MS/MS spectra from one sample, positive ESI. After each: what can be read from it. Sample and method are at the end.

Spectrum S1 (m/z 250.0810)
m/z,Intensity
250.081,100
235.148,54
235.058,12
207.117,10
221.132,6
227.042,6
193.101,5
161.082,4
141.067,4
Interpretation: Low-mass fragments fit 141.067 C6H9N2O2+. No formula scored well. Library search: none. Retention 11.4 min.

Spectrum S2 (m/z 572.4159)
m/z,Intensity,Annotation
425.326,100,C25H45O5+
299.149,51,C15H23O6+
85.065,23,C5H9O+
113.060,17,C6H9O2+
95.086,9,C7H11+
95.050,9,C6H7O+
131.070,9,C6H11O3+
81.071,8,C6H9+
187.097,6,C9H15O4+
313.274,6,
109.102,6,C8H13+
85.102,5,C6H13+
83.086,4,
123.117,3,
439.344,3,
137.132,3,
281.137,3,
97.102,2,
126.035,2,
367.285,2,
319.009,2,
314.269,2,
149.962,2,
309.149,2,
Interpretation: Tentative composition C31H58NO8+. Retention 11.6 min.

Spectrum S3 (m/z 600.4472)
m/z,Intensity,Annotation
95.086,100,C7H11+
327.180,86,C17H27O6+
453.357,78,
425.326,59,C25H45O5+
85.065,18,C5H9O+
159.102,14,C8H15O3+
113.060,13,C6H9O2+
81.071,11,C6H9+
141.091,10,C8H13O2+
215.129,9,C11H19O4+
131.070,8,C6H11O3+
85.102,8,C6H13+
311.295,8,C20H39O2+
239.237,7,C16H31O+
95.050,7,C6H7O+
109.101,7,C8H13+
83.086,5,C6H11+
387.896,4,
414.305,3,
196.031,3,
89.061,3,
409.395,3,
116.940,3,
206.897,3,
105.071,3,
Interpretation: Tentative composition C33H62NO8+. Retention 11.8 min.

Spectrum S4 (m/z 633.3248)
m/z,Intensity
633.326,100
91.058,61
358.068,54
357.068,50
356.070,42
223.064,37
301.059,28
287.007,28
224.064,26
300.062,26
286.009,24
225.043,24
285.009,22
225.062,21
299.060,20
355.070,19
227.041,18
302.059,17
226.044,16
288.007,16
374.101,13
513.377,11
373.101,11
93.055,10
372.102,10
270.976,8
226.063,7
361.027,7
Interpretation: Low-mass fragments fit 93.055 C3H9O3+. No formula scored well. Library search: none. Retention 12.0 min.

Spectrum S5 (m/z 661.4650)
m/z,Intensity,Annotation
661.465,100,C37H66NaO8+ (precursor)
489.355,20,
405.225,14,C21H34NaO6+
109.102,10,C8H13+
195.099,6,C9H16NaO3+
467.373,3,C26H52NaO5+
95.086,3,C7H11+
81.071,2,C6H9+
155.107,2,C9H15O2+
173.118,2,C9H17O3+
383.243,1,C21H35O6+
104.120,1,
83.086,1,C6H11+
316.213,1,
137.095,1,
239.238,1,
91.054,1,
Interpretation: Ion formula C37H66NaO8+; adduct and structure open. Likely class: Glycerolipids. Retention 12.4 min.

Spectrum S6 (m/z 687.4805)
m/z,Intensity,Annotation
687.481,100,C39H68NaO8+ (precursor)
515.371,28,
109.102,18,C8H13+
405.225,18,C21H34NaO6+
195.099,12,C9H16NaO3+
95.086,5,C7H11+
493.390,4,C30H53O5+
81.071,3,C6H9+
83.086,3,C6H11+
91.058,3,
173.117,3,C9H17O3+
361.026,2,
119.086,2,C9H11+
97.102,2,C7H13+
360.030,2,
359.028,1,
135.117,1,C10H15+
107.086,1,C8H11+
225.044,1,
121.102,1,C9H13+
155.107,1,C9H15O2+
93.070,1,C7H9+
432.089,1,
239.096,1,
111.081,1,
383.245,1,
167.055,1,
314.245,1,
Interpretation: Tentative composition C39H68NaO8+. Retention 12.4 min.

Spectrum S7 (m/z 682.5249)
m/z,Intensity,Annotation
109.102,100,C8H13+
493.389,95,C30H53O5+
383.243,83,
173.117,24,C9H17O3+
155.107,17,C9H15O2+
95.086,15,C7H11+
81.071,13,C6H9+
83.086,9,C6H11+
119.086,8,C9H11+
137.096,6,C9H13O+
97.101,6,C7H13+
121.101,6,C9H13+
135.117,6,C10H15+
93.070,5,C7H9+
111.081,5,C7H11O+
265.252,5,
91.055,4,C7H7+
107.086,3,
79.055,2,
111.117,2,
229.144,2,
149.132,2,
247.242,2,
123.117,2,
85.065,1,
216.922,1,
89.061,1,
127.112,1,
Interpretation: Tentative composition C39H72NO8+. Retention 12.4 min.

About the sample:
Instrument: Q Exactive
Run type: blank
Dataset: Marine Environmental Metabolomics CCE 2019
